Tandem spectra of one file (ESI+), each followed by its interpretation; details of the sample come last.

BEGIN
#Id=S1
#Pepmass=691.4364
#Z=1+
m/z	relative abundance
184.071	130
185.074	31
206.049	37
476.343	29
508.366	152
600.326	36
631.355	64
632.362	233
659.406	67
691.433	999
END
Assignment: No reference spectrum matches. Formula: undetermined. Losses from the precursor: CH4O to 659.406, C3H9N to 632.362.

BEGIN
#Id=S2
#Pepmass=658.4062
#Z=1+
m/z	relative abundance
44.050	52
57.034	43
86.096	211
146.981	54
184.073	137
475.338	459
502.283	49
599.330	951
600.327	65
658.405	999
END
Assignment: Tentatively the lipid PC 24:1;O (C32H62NO9P, [M+Na]+). Confidence 0.57.
Peak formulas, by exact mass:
m/z 44.050 C2H6N+
m/z 57.034 C3H5O+
m/z 86.096 C5H12N+
m/z 146.981 C2H5NaO4P+
m/z 599.330 C29H53NaO9P+ (C3H9N lost)
m/z 600.327 C28H52NNaO9P+ (C4H10 lost)
m/z 658.405 C32H62NNaO9P+ (precursor)

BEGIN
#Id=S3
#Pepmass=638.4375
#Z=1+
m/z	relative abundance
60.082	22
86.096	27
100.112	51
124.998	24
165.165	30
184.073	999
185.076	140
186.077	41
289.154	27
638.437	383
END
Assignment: Tentatively the lipid PC O-24:1;O2 (C32H64NO9P, [M+H]+). Confidence 0.72.
Peak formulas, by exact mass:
m/z 100.112 C6H14N+
m/z 184.073 C5H15NO4P+
m/z 638.437 C32H65NO9P+ (precursor)

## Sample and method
Organism: Homo sapiens
Mass spectrometer: 6545 Q-TOF LC/MS
Project: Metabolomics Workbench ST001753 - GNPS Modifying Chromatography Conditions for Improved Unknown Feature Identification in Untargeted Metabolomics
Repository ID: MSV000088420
